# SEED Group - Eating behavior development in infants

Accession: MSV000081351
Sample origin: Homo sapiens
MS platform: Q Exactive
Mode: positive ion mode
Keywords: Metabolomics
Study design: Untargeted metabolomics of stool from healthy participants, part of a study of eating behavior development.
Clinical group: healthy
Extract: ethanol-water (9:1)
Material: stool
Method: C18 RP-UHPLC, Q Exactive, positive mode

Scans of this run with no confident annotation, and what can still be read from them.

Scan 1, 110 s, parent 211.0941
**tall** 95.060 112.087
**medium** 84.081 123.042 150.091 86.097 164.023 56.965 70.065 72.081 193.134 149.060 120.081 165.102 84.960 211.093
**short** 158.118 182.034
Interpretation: Fragments with one fitting formula: 120.081 C8H10N+, 95.060 C5H7N2+, 72.081 C4H10N+, 70.065 C4H8N+. No formula scored well. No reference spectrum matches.

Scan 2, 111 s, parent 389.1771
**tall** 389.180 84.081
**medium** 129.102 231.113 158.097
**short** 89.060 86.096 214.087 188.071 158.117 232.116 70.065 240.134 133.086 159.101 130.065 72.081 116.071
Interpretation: Fragments with one fitting formula: 158.097 C11H12N+, 130.065 C9H8N+, 116.071 C5H10NO2+, 89.060 C4H9O2+, 86.096 C5H12N+, 84.081 C5H10N+, 72.081 C4H10N+, 70.065 C4H8N+. No formula scored well. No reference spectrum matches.

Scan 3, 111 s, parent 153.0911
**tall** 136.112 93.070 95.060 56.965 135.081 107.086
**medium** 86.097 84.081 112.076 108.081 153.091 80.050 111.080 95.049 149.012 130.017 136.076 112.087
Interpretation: Mass differences fit H2O to 135.081, C2H2O to 111.080, CH2O2 to 107.086, C2H4O2 to 93.070. Fragments with one fitting formula: 135.081 C9H11O+, 112.087 C5H10N3+, 108.081 C7H10N+, 107.086 C8H11+, 95.060 C5H7N2+, 95.049 C6H7O+, 93.070 C7H9+, 84.081 C5H10N+, 80.050 C5H6N+. No formula scored well. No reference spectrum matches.

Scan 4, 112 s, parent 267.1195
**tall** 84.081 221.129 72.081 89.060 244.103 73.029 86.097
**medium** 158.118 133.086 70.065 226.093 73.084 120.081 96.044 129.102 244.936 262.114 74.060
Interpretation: Fragments with one fitting formula: 89.060 C4H9O2+, 74.060 C3H8NO+, 73.029 C3H5O2+, 72.081 C4H10N+, 70.065 C4H8N+. No formula scored well. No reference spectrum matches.

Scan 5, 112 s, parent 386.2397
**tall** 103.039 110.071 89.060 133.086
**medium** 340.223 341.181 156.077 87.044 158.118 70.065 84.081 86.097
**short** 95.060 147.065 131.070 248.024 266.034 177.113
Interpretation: Ion formula probably C16H36NO9+. This scan alone may not settle the call. (p = 0.82).
Peak assignments: 341.181: C14H29O9+ (loss of C2H7N); 177.113: C8H17O4+; 158.118: C8H16NO2+; 147.065: C6H11O4+; 133.086: C6H13O3+; 131.070: C6H11O3+; 103.039: C4H7O3+; 89.060: C4H9O2+; 87.044: C4H7O2+

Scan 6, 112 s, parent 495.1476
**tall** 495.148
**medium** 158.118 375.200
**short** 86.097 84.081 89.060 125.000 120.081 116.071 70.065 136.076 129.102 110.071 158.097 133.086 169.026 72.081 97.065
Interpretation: Fragments with one fitting formula: 158.097 C11H12N+, 136.076 C8H10NO+, 133.086 C6H13O3+, 120.081 C8H10N+, 116.071 C5H10NO2+, 89.060 C4H9O2+, 86.097 C5H12N+, 84.081 C5H10N+, 72.081 C4H10N+, 70.065 C4H8N+. No formula scored well. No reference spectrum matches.

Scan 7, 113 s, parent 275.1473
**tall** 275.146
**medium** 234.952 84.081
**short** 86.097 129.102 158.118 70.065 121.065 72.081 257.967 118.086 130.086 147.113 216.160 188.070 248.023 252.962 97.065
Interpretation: Fragments with one fitting formula: 158.118 C8H16NO2+, 147.113 C6H15N2O2+, 118.086 C5H12NO2+, 86.097 C5H12N+, 84.081 C5H10N+, 72.081 C4H10N+, 70.065 C4H8N+. No formula scored well. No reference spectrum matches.

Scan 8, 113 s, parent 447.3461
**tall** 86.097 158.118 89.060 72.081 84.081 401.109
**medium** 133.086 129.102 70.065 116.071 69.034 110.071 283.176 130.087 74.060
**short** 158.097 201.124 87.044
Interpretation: Fragments with one fitting formula: 158.118 C8H16NO2+, 158.097 C11H12N+, 133.086 C6H13O3+, 130.087 C6H12NO2+, 116.071 C5H10NO2+, 89.060 C4H9O2+, 87.044 C4H7O2+, 86.097 C5H12N+, 84.081 C5H10N+, 74.060 C3H8NO+, 72.081 C4H10N+, 70.065 C4H8N+, 69.034 C4H5O+. No formula scored well. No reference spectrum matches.

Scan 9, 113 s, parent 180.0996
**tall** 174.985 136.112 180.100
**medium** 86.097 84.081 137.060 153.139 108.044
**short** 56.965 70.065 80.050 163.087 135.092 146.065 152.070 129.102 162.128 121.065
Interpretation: Ion formula probably C8H15NNaO2+. This ion alone may not settle the call.

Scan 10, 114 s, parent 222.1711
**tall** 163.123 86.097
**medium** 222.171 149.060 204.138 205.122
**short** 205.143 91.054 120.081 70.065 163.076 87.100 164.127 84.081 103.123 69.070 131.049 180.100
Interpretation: Likely formula C11H19N5 ([M+H]+, ion C11H20N5+). (p = 0.83).
Peak assignments: 222.171: precursor; 163.123: C10H15N2+ (loss of CH5N3); 120.081: C8H10N+ (loss of C3H10N4); 103.123: C5H15N2+ (loss of C6H5N3); 91.054: C7H7+ (loss of C4H13N5); 86.097: C5H12N+ (loss of C6H8N4); 84.081: C5H10N+ (loss of C6H10N4); 70.065: C4H8N+ (loss of C7H12N4)

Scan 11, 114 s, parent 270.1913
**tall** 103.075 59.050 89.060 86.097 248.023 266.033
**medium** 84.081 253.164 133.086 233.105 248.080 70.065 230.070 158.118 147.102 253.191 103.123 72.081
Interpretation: Ion formula probably C11H28NO6+. This ion alone may not settle the call. (p = 0.82).
Peak assignments: 253.164: C11H25O6+ (loss of NH3); 158.118: C8H16NO2+ (loss of C3H12O4); 147.102: C7H15O3+ (loss of C4H13NO3); 133.086: C6H13O3+ (loss of C5H15NO3); 103.075: C5H11O2+ (loss of C6H17NO4); 89.060: C4H9O2+ (loss of C7H19NO4); 59.050: C3H7O+

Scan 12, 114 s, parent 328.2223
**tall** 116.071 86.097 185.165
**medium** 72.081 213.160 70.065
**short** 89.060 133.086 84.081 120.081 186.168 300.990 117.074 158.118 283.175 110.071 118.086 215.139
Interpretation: [M+H]+ of C16H29N3O4; a weak lead is Leu-Val-Pro, CC(C)CC(N)C(=O)NC(C(=O)N1CCCC1C(=O)O)C(C)C or something close to it. (p = 0.52).
Peak assignments: 213.160: C11H21N2O2+ (loss of C5H9NO2); 185.165: C10H21N2O+ (loss of C6H9NO3); 116.071: C5H10NO2+; 86.097: C5H12N+; 84.081: C5H10N+; 72.081: C4H10N+; 70.065: C4H8N+
Ranked candidates for C16H29N3O4 [M+H]+: Ile-Val-Pro, CCC(C)C(N)C(=O)NC(C(=O)N1CCCC1C(=O)O)C(C)C: 10%; Val-Ile-Pro, CCC(C)C(NC(=O)C(N)C(C)C)C(=O)N1CCCC1C(=O)O: 8%; Leu-Val-Pro, CC(C)CC(N)C(=O)NC(C(=O)N1CCCC1C(=O)O)C(C)C: 6%; Val-Leu-Pro, CC(C)CC(NC(=O)C(N)C(C)C)C(=O)N1CCCC1C(=O)O: 4%; none of these: 72%

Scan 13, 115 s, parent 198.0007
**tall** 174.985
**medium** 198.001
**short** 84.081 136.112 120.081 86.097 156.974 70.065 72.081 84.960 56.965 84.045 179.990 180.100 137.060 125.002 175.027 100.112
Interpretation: No formula scored well. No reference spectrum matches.

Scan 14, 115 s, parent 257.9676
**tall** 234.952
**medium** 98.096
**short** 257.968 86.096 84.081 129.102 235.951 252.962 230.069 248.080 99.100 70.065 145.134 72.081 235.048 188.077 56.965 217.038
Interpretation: Reads as inorganic or metal-containing ion. This scan alone may not settle the call. (p = 0.76)

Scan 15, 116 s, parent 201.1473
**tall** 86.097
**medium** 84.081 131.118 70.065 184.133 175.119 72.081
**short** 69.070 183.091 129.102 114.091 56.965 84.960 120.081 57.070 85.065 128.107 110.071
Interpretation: Fragments with one fitting formula: 85.065 C5H9O+, 69.070 C5H9+, 57.070 C4H9+. No formula scored well. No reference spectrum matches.

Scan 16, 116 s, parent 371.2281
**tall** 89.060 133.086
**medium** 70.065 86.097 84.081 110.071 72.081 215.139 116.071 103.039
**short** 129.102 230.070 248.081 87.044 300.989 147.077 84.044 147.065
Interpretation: Fragments with one fitting formula: 147.077 C5H11N2O3+, 116.071 C5H10NO2+, 103.039 C4H7O3+, 89.060 C4H9O2+, 87.044 C4H7O2+, 86.097 C5H12N+, 84.081 C5H10N+, 84.044 C4H6NO+, 72.081 C4H10N+, 70.065 C4H8N+. Tentative formulas, best first: C17H31N4O5+, score 0.18. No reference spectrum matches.

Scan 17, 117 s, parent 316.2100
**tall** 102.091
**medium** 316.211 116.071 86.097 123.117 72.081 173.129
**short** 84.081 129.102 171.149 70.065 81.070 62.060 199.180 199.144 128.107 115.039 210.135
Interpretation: Likely formula C16H29NO5 ([M+H]+, ion C16H30NO5+). This scan alone may not settle the call. (p = 0.82).
Peak assignments: 316.211: precursor; 128.107: C7H14NO+ (loss of C9H16O4); 123.117: C9H15+ (loss of C7H15NO5); 116.071: C5H10NO2+; 115.039: C5H7O3+; 102.091: C5H12NO+; 86.097: C5H12N+; 84.081: C5H10N+; 81.070: C6H9+; 72.081: C4H10N+; 70.065: C4H8N+; 62.060: C2H8NO+
Ranked candidates for C16H29NO5 [M+H]+: COC(=O)CCC(=O)OCCN1C(C)(C)CC(O)CC1(C)C: 40%; C=C(CC(=O)OC)OOCCN1C(C)(C)CC(O)CC1(C)C: 5%; COC(=O)CCC(=O)OCCN1C(C)(C)CCC(O)C1(C)C: 3%; none of these: 52%

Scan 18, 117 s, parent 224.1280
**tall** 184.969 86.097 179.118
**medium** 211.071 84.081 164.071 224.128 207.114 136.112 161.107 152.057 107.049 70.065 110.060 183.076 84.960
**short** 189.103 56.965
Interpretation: Ion formula probably C12H18NO3+. Much of the strong signal is not assigned to this ion.

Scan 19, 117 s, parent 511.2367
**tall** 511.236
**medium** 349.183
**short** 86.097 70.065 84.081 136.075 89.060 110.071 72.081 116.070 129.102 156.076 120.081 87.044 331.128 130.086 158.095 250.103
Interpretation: Ion formula probably C21H36N4NaO9+. This ion alone may not settle the call. (p = 0.56).
Peak assignments: 511.236: precursor; 250.103: C8H16N3O6+; 158.095: C11H12N+; 156.076: C6H10N3O2+; 136.075: C8H10NO+; 130.086: C6H12NO2+; 129.102: C6H13N2O+; 120.081: C8H10N+; 116.070: C5H10NO2+; 110.071: C5H8N3+; 89.060: C4H9O2+; 87.044: C4H7O2+; 86.097: C5H12N+; 84.081: C5H10N+; 72.081: C4H10N+; 70.065: C4H8N+

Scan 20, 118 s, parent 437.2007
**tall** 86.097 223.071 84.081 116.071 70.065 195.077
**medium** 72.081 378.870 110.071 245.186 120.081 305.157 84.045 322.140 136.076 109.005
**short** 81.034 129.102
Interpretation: Ion formula probably C20H29N4O7+. This spectrum alone may not be enough to confirm it. (p = 0.63).
Peak assignments: 322.140: C15H20N3O5+ (loss of C5H9NO2); 245.186: C12H25N2O3+ (loss of C8H4N2O4); 223.071: C10H11N2O4+; 195.077: C9H11N2O3+; 136.076: C8H10NO+; 129.102: C6H13N2O+; 120.081: C8H10N+; 116.071: C5H10NO2+; 110.071: C5H8N3+; 86.097: C5H12N+; 84.081: C5H10N+; 84.045: C4H6NO+; 81.034: C5H5O+; 72.081: C4H10N+; 70.065: C4H8N+

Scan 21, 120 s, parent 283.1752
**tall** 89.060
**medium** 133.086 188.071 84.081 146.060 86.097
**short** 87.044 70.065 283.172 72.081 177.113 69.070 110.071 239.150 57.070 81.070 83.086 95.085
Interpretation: Fragments with one fitting formula: 89.060 C4H9O2+, 86.097 C5H12N+, 84.081 C5H10N+, 83.086 C6H11+, 81.070 C6H9+, 72.081 C4H10N+, 70.065 C4H8N+, 69.070 C5H9+, 57.070 C4H9+. No formula scored well. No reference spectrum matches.

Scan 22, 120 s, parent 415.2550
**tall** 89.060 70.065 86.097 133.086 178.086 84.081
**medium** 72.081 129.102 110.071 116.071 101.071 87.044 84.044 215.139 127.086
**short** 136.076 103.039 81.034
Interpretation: Likely formula C19H34N4O6 ([M+H]+, ion C19H35N4O6+). This scan alone may not settle the call. (p = 0.90).
Peak assignments: 215.139: C10H19N2O3+; 178.086: C10H12NO2+; 136.076: C8H10NO+; 133.086: C6H13O3+; 129.102: C6H13N2O+; 127.086: C6H11N2O+; 116.071: C5H10NO2+; 110.071: C5H8N3+; 103.039: C4H7O3+; 101.071: C4H9N2O+; 89.060: C4H9O2+; 87.044: C4H7O2+; 86.097: C5H12N+; 84.081: C5H10N+; 84.044: C4H6NO+; 81.034: C5H5O+; 72.081: C4H10N+; 70.065: C4H8N+

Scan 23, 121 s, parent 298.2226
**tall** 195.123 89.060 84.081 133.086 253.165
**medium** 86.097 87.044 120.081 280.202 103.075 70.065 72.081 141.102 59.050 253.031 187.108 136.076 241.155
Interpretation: Mass differences fit C2H7N to 253.165. Fragments with one fitting formula: 89.060 C4H9O2+, 87.044 C4H7O2+, 86.097 C5H12N+, 84.081 C5H10N+, 72.081 C4H10N+, 70.065 C4H8N+, 59.050 C3H7O+. No formula scored well. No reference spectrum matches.

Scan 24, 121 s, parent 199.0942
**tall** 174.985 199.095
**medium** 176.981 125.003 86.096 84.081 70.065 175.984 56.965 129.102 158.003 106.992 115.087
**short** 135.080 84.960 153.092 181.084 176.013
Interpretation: Mass differences fit H2O to 181.084. Fragments with one fitting formula: 70.065 C4H8N+. No formula scored well. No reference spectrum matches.

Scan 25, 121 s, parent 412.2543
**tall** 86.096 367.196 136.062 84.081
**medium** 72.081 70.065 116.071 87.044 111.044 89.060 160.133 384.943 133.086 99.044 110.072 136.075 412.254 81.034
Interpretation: Ion formula probably C18H38NO9+. This spectrum alone may not be enough to confirm it. (p = 0.61).
Peak assignments: 412.254: precursor; 367.196: C16H31O9+ (loss of C2H7N); 160.133: C8H18NO2+; 133.086: C6H13O3+; 111.044: C6H7O2+; 99.044: C5H7O2+; 89.060: C4H9O2+; 87.044: C4H7O2+; 81.034: C5H5O+
